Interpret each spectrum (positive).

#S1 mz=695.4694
695.4730=0.784 C40H63N4O6+ precursor
678.4468=0.356 C40H60N3O6+ loss of NH3
635.4620=0.071
597.4091=0.058 C39H53N2O3+ loss of CH10N2O3
580.5372=1.000
489.1787=0.177
460.2566=0.040
433.1078=0.059
415.3113=0.058 C29H39N2+
404.2244=0.047 C26H30NO3+
269.1000=0.139
219.1738=0.684 C15H23O+
Result: Tentative composition C40H63N4O6+. (p = 0.67). Eluted at 4.2 min.

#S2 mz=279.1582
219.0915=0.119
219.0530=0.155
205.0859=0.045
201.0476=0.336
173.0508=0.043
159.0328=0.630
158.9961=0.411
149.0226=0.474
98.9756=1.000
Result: Probably not a sample metabolite as such: calcium adduct ion, CaC10H27N2O4+. (p = 0.73). Eluted at 4.2 min.

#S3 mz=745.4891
745.4887=0.909 C44H65N4O6+ precursor
728.4595=0.153 C44H62N3O6+ loss of NH3
219.1741=1.000 C15H23O+
163.1112=0.043 C11H15O+
Result: Tentatively CC(C)(C)c1cc(Cn2c(=O)n(Cc3cc(C(C)(C)C)c(O)c(C(C)(C)C)c3)c(=O)n(Cc3cc(C(C)(C)C)c(O)c(C(C)(C)C)c3)c2=O)ccc1O (C44H61N3O6, [M+NH4]+). Class: Benzene and substituted derivatives. (p = 0.67). Eluted at 4.3 min.
Candidates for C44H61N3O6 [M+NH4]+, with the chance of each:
CC(C)(C)c1cc(Cn2c(=O)n(Cc3cc(C(C)(C)C)c(O)c(C(C)(C)C)c3)c(=O)n(Cc3cc(C(C)(C)C)c(O)c(C(C)(C)C)c3)c2=O)ccc1O (67%)
none of these (33%)

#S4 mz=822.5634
822.5623=0.853 C46H81NO9P+ precursor
804.5533=1.000 C46H79NO8P+ loss of H2O
184.0730=0.204 C5H15NO4P+
Result: Probably PC 38:6;O, C46H80NO9P, as [M+H]+. (p = 0.82). Eluted at 4.3 min.

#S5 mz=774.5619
774.5621=0.635 C42H81NO9P+ precursor
756.5535=1.000 C42H79NO8P+ loss of H2O
184.0728=0.212 C5H15NO4P+
Result: Probably PC 34:2;O, C42H80NO9P, as [M+H]+. (p = 0.75). Eluted at 4.3 min.

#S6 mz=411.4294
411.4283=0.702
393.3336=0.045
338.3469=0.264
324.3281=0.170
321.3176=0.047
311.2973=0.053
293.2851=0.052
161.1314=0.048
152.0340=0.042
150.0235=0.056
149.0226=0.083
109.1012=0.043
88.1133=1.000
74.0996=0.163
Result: Tentative composition C26H55N2O+. This scan alone may not settle the call. Eluted at 4.5 min.

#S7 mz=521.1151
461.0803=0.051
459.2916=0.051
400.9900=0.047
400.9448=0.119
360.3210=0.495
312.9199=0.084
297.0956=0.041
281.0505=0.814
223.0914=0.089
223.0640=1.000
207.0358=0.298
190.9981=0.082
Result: Reads as siloxane background ion. (p = 0.95). Eluted at 4.5 min.

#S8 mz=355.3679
338.3421=1.000 C22H44NO+ loss of NH3
321.3148=0.203
303.3050=0.121
Result: Tentative composition C22H47N2O+. (p = 0.81). Eluted at 4.5 min.

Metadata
Source given for the study: Homo sapiens
Study: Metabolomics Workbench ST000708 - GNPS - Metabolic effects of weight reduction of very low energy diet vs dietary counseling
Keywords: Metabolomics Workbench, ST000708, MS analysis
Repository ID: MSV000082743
